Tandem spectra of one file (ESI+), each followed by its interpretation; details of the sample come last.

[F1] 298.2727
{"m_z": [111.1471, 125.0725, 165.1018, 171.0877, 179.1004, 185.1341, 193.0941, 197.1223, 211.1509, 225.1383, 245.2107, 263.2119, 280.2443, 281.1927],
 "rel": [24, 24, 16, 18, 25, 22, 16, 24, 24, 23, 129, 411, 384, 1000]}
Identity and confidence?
Composition C18H36NO2+; not identified further. This scan alone may not settle the call. Much of the strong signal is not assigned to this ion. Elutes at 309 s.

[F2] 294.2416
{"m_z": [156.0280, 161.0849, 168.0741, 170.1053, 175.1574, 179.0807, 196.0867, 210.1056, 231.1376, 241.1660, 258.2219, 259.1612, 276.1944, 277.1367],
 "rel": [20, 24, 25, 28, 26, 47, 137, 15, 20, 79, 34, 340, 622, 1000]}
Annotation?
Composition C18H32NO2+; not identified further. This scan alone may not settle the call. Much of the strong signal is not assigned to this ion. Elutes at 305 s.

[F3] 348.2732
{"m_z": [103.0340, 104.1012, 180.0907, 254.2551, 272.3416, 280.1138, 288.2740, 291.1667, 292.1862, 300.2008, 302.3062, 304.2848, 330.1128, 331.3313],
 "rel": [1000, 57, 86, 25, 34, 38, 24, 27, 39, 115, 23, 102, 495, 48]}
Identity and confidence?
Tentative composition C18H38NO5+. This scan alone may not settle the call. Much of the strong signal is not assigned to this ion. Elutes at 336 s.

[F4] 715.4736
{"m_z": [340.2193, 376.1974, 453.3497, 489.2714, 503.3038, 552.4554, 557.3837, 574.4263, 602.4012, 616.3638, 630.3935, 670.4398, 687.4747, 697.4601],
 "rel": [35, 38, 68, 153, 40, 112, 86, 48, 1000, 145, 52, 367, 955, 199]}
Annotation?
[M+H]+ of C38H62N6O7; a weak lead is Thermoactinoamide A, CCC(C)C1NC(=O)C(CC(C)C)NC(=O)C(CC(C)C)NC(=O)C(CC(C)C)NC(=O)C(C(C)C)NC(=O)C(Cc2ccc(O)cc2)NC1=O or something close to it. Elutes at 321 s.

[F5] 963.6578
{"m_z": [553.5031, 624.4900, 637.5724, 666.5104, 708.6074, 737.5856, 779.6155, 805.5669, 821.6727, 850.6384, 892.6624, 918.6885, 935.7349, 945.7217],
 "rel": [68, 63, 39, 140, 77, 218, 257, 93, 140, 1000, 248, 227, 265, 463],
 "label": ["", "", "", "", "", "", "", "", "", "C45H84N7O8+", "", "", "", ""]}
Best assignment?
Likely formula C24H43N5O5 ([2M+H]+, ion C48H87N10O10+). Another ion of the same compound would help confirm this. (p = 0.76). Elutes at 337 s.

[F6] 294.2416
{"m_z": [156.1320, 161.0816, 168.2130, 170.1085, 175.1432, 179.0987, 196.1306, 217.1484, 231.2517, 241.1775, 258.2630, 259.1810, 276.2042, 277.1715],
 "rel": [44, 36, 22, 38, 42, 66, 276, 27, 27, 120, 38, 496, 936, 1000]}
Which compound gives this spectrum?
Composition C18H32NO2+; not identified further. This scan alone may not settle the call. Much of the strong signal is not assigned to this ion. Elutes at 315 s.

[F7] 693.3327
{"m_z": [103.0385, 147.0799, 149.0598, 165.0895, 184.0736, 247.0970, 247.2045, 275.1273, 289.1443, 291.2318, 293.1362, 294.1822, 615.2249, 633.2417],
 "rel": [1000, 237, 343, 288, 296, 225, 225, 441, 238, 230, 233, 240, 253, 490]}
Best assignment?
Low-mass fragments fit 103.0385 C4H7O3+. Elutes at 317 s.

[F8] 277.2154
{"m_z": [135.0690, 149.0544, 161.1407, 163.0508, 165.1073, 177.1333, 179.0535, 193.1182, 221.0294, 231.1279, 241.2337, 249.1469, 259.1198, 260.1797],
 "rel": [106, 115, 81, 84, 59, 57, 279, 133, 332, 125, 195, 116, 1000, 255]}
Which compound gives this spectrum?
Composition C18H29O2+; not identified further. This scan alone may not settle the call. Much of the strong signal is not assigned to this ion. Elutes at 313 s.

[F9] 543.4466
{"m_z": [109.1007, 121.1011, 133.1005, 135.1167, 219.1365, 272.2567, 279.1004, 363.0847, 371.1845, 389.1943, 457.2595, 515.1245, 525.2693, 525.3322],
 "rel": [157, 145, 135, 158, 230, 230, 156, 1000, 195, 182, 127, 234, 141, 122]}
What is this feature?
Low-mass fragments fit 135.1167 C10H15+, 133.1005 C10H13+, 121.1011 C9H13+, 109.1007 C8H13+. Elutes at 345 s.

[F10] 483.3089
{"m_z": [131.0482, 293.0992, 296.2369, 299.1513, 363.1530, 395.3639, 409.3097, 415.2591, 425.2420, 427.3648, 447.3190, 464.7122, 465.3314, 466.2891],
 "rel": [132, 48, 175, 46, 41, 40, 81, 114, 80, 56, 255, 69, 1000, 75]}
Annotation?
Composition C30H43O5+; not identified further. This scan alone may not settle the call. Much of the strong signal is not assigned to this ion. Elutes at 336 s.

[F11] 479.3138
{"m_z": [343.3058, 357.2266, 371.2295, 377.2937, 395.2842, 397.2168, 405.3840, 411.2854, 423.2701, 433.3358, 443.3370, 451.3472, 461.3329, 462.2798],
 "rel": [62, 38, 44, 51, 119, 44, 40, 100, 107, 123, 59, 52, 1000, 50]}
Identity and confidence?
Tentative composition C31H43O4+. Another ion of the same compound would help confirm this. Much of the strong signal is not assigned to this ion. Elutes at 330 s.

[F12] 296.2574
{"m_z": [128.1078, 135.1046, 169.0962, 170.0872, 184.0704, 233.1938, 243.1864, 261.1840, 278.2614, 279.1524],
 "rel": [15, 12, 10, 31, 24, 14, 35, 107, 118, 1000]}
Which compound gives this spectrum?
Composition C18H34NO2+; not identified further. This scan alone may not settle the call. Much of the strong signal is not assigned to this ion. Elutes at 339 s.

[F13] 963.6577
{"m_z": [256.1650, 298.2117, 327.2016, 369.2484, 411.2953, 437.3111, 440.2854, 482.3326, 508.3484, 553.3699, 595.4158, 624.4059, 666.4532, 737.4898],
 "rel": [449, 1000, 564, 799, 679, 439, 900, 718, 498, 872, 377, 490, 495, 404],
 "label": ["C12H22N3O3+", "C15H28N3O3+", "", "", "", "", "", "", "", "", "", "", "", ""]}
What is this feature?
Likely formula C24H43N5O5 ([2M+H]+, ion C48H87N10O10+). Class: Carboxylic acids and derivatives. Another ion of the same compound would help confirm this. (p = 0.81). Elutes at 328 s.

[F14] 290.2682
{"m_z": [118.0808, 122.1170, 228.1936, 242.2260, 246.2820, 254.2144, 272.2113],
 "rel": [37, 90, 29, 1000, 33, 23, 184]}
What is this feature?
Composition C16H36NO3+; not identified further. This scan alone may not settle the call. Elutes at 313 s.

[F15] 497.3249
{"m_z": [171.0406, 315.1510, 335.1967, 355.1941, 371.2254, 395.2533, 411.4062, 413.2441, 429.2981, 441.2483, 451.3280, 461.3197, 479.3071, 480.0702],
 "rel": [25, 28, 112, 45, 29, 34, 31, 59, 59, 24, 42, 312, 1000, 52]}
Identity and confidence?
Composition C31H45O5+; not identified further. This scan alone may not settle the call. Elutes at 333 s.

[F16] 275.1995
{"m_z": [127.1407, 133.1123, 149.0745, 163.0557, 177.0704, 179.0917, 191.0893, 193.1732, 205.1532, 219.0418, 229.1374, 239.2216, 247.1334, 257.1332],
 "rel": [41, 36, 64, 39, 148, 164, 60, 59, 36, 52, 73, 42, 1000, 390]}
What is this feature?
Composition C18H27O2+; not identified further. This scan alone may not settle the call. Much of the strong signal is not assigned to this ion. Elutes at 311 s.

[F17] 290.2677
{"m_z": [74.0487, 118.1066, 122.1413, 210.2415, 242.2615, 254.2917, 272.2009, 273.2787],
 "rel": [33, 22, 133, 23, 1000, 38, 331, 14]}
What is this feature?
Tentative composition C16H36NO3+. Elutes at 323 s.

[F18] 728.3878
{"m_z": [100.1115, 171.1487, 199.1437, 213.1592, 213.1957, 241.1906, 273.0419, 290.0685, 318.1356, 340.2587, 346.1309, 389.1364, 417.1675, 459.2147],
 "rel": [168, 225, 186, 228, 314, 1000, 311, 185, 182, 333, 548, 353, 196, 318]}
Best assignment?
Low-mass fragments fit 171.1487 C9H19N2O+, 100.1115 C6H14N+. Elutes at 343 s.

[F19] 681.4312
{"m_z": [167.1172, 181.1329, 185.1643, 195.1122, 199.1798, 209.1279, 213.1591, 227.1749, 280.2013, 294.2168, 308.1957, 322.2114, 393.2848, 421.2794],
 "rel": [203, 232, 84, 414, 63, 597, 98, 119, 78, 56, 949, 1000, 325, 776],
 "label": ["C9H15N2O+", "C10H17N2O+", "C10H21N2O+", "C10H15N2O2+", "C11H23N2O+", "C11H17N2O2+", "C11H21N2O2+", "C12H23N2O2+", "C15H26N3O2+", "C16H28N3O2+", "C16H26N3O3+", "C17H28N3O3+", "C21H37N4O3+", "C22H37N4O4+"]}
Which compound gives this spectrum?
Tentative composition C37H57N6O6+. (p = 0.61). Elutes at 331 s.

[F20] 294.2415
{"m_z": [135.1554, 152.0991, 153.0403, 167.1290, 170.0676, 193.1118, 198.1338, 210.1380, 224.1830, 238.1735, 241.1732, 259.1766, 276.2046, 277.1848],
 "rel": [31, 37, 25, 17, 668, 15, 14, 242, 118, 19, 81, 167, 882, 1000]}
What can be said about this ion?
Composition C18H32NO2+; not identified further. This scan alone may not settle the call. Much of the strong signal is not assigned to this ion. Elutes at 337 s.

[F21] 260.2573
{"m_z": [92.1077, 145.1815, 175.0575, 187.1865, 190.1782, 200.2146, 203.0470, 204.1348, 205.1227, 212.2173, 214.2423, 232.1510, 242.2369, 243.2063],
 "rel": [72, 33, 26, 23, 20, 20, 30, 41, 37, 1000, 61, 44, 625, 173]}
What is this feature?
Tentative composition C15H34NO2+. Much of the strong signal is not assigned to this ion. Elutes at 331 s.

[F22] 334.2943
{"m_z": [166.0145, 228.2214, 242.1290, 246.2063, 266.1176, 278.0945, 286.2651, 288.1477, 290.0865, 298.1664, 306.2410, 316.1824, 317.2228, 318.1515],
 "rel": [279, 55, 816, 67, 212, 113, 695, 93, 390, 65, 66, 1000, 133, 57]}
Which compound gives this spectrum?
Tentative composition C18H40NO4+. This scan alone may not settle the call. Much of the strong signal is not assigned to this ion. Elutes at 313 s.

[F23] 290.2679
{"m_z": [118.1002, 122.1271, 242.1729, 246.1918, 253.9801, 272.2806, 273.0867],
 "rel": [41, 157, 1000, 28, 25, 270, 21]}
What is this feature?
Tentative composition C16H36NO3+. This scan alone may not settle the call. Much of the strong signal is not assigned to this ion. Elutes at 333 s.

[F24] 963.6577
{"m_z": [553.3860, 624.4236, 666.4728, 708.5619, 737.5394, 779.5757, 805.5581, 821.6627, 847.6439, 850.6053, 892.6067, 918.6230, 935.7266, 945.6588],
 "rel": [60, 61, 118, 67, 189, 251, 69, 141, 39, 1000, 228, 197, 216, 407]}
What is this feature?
Tentative composition C48H87N10O10+. Another ion of the same compound would help confirm this. Elutes at 328 s.

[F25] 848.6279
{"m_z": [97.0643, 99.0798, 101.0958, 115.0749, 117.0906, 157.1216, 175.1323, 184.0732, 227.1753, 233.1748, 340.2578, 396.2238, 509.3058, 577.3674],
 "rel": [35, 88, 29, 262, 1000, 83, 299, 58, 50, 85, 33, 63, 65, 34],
 "label": ["", "C6H11O+", "", "C6H11O2+", "C6H13O2+", "C9H17O2+", "C9H19O3+", "", "", "C12H25O4+", "", "", "", ""]}
What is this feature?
[M+NH4]+ of C42H86O15, probably CC(O)COC(C)COC(C)COC(C)COC(C)COC(C)COC(C)COC(C)COC(C)COC(C)COC(C)COC(C)COC(C)COC(C)CO. (p = 0.76). Elutes at 317 s.
Possible structures for C42H86O15 [M+NH4]+ (probability): CC(O)COC(C)COC(C)COC(C)COC(C)COC(C)COC(C)COC(C)COC(C)COC(C)COC(C)COC(C)COC(C)COC(C)CO: 76% | none of these: 24%

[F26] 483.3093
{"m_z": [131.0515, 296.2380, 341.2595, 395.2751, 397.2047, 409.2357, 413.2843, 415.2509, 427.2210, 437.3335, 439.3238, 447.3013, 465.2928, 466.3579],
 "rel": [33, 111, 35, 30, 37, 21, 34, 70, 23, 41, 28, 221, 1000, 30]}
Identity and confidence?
Composition C30H43O5+; not identified further. This scan alone may not settle the call. Elutes at 315 s.

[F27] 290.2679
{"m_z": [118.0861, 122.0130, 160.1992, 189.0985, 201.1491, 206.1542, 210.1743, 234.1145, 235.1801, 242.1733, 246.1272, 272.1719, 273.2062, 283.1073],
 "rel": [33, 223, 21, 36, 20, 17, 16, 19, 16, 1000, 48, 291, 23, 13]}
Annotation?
Tentative composition C16H36NO3+. This scan alone may not settle the call. Much of the strong signal is not assigned to this ion. Elutes at 343 s.

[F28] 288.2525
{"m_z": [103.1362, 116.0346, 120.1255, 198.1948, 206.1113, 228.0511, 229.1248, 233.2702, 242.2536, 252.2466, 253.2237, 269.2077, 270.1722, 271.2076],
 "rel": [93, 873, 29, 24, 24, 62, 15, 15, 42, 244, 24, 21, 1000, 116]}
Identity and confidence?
Tentative composition C16H34NO3+. Much of the strong signal is not assigned to this ion. Elutes at 337 s.

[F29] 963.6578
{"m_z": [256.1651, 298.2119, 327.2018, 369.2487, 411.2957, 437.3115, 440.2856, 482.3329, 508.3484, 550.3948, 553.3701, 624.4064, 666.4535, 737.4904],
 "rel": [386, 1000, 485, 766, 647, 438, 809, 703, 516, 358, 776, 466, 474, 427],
 "label": ["C12H22N3O3+", "C15H28N3O3+", "", "", "", "", "", "", "", "", "", "", "", ""]}
What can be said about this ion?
Likely formula C24H43N5O5 ([2M+H]+, ion C48H87N10O10+). Another ion of the same compound would help confirm this. (p = 0.77). Elutes at 337 s.

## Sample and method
Source given for the study: soil microbial community
Acquired on: LTQ Orbitrap Velos Pro
Preparation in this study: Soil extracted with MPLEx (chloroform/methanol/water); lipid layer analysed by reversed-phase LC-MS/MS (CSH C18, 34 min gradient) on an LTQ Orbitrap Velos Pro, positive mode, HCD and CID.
Time: 20 min after wet-up
Material: arid grassland soil
Treatment: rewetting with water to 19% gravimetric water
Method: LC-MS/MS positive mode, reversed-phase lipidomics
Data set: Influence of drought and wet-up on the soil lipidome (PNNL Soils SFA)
Keywords: soil lipidomics, drought, wet-up
